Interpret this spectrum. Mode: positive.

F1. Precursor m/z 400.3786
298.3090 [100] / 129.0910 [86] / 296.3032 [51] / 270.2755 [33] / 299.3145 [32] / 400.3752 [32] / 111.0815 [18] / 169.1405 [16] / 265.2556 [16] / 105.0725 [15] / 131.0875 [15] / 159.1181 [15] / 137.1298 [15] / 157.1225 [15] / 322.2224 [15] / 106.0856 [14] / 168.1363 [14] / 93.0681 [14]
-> Ion formula probably C24H50NO3+. Some main peaks are unassigned, so the spectrum may be mixed. Retention 462 s.

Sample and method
Study organism: Homo sapiens
MS platform: maXis
Material: fermented food
Food sample: FF5
Study: CF Sputum vs. Food
